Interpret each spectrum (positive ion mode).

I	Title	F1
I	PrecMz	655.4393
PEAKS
111.0760  7
117.0649  6
121.1001  6
135.1022  8 C6H15O3+
165.1288  7 C11H17O+
174.1261  5
255.2258  11
265.1953  10 C20H25+
265.2647  7
266.2090  7
283.2075  27 C20H27O+
285.2112  8
301.2155  68 C20H29O2+
302.2307  16
319.2276  100 C20H31O3+
320.2317  21
321.2471  6
337.2409  16 C20H33O4+
//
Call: Tentative composition C36H63O10+. Estimated probability 0.61. RT 10.9 min.

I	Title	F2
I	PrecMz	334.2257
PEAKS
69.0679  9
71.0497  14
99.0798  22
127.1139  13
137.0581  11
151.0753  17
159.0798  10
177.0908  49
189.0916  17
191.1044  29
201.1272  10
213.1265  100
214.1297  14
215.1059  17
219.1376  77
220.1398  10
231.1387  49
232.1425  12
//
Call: Likely calcium adduct ion: CaC15H36NO4+. Estimated probability 0.52. RT 15.6 min.

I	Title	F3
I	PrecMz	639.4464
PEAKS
95.0837  17 C7H11+
121.0983  16
123.1133  13
149.1289  19
163.1452  18
165.0896  22 C10H13O2+
179.1447  14 C12H19O+
201.1550  13
213.1683  13
255.2100  17 C19H27+
267.2171  13
273.2201  23 C19H29O+
283.2073  13 C20H27O+
285.2215  21 C20H29O+
301.2137  61 C20H29O2+
303.2291  49 C20H31O2+
319.2245  100 C20H31O3+
320.2264  19
//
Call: Tentative composition C36H63O9+. Estimated probability 0.86. RT 23.7 min.

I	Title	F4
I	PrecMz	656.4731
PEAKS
107.0853  5 C8H11+
163.1381  6
201.1652  8 C15H21+
203.1768  7
245.1544  8 C16H21O2+
285.2188  17 C20H29O+
285.2664  5
286.2221  5
301.2174  22 C20H29O2+
303.2302  45 C20H31O2+
304.2322  11
319.2260  11 C20H31O3+
321.2414  7 C20H33O3+
620.4451  7 C36H62NO7+
621.4478  100
622.4443  23
622.6244  5
623.4543  6
//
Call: Tentative composition C36H66NO9+. Another ion of the same compound would help confirm this. Estimated probability 0.82. RT 23.8 min.

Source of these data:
Organism or sample type: Eremophila freelingii
MS platform: micrOTOF-Q II
Setting: eremean
Material: leaf extract
Phylogenetic clade: h11
Data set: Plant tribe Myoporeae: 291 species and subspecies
